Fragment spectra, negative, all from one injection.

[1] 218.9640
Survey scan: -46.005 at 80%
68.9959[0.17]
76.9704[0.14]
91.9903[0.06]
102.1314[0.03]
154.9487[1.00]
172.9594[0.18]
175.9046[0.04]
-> Best ion formula, uncertain: C3H7O7S2-. It comes off at 570 s. Energy setting: 53.
Assigned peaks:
- 76.9704 CHO2S-
- 154.9487 C2H3O4S2-
- 172.9594 C2H5O5S2-

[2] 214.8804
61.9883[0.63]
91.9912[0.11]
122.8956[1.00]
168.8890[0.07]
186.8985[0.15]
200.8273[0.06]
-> Reads as inorganic or metal-containing ion. A better scan would help confirm this. The spectrum may be mixed. It comes off at 570 s. Energy setting: 53.

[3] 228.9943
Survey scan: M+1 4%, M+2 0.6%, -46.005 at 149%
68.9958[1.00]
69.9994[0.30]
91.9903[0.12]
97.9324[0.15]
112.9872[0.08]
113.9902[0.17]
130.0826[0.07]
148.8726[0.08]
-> Best ion formula, uncertain: C4H3F6O4-. A better scan would help confirm this. It comes off at 571 s. Energy setting: 53.
Assigned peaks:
- 68.9958 CF3-

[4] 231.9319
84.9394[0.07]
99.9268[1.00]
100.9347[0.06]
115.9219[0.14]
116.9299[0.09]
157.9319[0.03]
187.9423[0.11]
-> Reads as inorganic or metal-containing ion. It comes off at 573 s. Energy setting: 53.

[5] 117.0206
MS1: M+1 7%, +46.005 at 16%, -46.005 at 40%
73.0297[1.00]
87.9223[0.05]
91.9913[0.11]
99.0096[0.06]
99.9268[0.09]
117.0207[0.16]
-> Composition C5HN4-; not identified further. This ion alone may not settle the call. It comes off at 573 s. Energy setting: 53.

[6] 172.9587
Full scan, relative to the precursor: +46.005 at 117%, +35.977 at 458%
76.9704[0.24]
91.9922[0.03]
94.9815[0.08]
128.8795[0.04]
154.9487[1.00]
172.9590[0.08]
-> Reads as inorganic or metal-containing ion. It comes off at 574 s. Energy setting: 53.

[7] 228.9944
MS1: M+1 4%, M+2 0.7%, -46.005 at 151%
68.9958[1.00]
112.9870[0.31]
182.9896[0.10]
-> Best ion formula, uncertain: C4H3F6O4-. It comes off at 576 s. Energy setting: 53.
Assigned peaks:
- 68.9958 CF3-
- 182.9896 C3HF6O2-

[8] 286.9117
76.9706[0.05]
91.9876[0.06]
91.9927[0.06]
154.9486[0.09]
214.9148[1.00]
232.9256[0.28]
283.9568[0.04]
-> Reads as inorganic or metal-containing ion. It comes off at 577 s. Energy setting: 53.

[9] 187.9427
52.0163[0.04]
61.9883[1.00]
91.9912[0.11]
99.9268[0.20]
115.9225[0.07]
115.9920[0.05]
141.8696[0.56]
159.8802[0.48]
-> Reads as inorganic or metal-containing ion. The spectrum may be mixed. It comes off at 577 s. Energy setting: 53.

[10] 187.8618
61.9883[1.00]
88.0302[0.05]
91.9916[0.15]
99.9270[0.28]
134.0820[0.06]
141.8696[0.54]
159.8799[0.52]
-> Reads as inorganic or metal-containing ion. It comes off at 580 s. Energy setting: 53.

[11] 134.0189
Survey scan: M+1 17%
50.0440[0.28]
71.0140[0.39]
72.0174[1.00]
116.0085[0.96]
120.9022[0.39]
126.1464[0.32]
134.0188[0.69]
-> Best ion formula, uncertain: C5HN4O-. The selected precursor is its M+1 isotope peak. It comes off at 580 s. Energy setting: 53.

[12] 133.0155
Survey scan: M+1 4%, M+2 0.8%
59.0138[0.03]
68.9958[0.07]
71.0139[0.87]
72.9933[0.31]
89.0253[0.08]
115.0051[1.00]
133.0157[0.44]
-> Best ion formula, uncertain: C5HN4O-. A better scan would help confirm this. It comes off at 582 s. Energy setting: 53.

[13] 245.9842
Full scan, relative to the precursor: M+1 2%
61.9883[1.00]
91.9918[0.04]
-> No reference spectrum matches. Tentative formulas, best first: C4H9NO7PS- (score 0.22, explains 64%). It comes off at 583 s. Energy setting: 53.

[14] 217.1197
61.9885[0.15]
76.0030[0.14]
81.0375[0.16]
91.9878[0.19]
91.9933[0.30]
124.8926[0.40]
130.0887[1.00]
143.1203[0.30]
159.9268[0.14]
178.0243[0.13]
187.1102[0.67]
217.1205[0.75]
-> Composition C9H17N2O4-; not identified further. A better scan would help confirm this. The spectrum may be mixed. It comes off at 583 s. Energy setting: 53.

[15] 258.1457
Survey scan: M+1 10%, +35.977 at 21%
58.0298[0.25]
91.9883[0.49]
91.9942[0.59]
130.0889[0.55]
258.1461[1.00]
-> Reads as inorganic or metal-containing ion. A better scan would help confirm this. It comes off at 583 s. Energy setting: 53.

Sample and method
MS platform: Thermo Q Exactive Orbitrap
Sample: run type: pooled QC; material: Duodenum; chromatography: HILIC; Merck SeQuant ZIC-HILIC (150 x 2.1 mm, 5 µm); treatment group: Quality Control; sample source: Quality Control
Study: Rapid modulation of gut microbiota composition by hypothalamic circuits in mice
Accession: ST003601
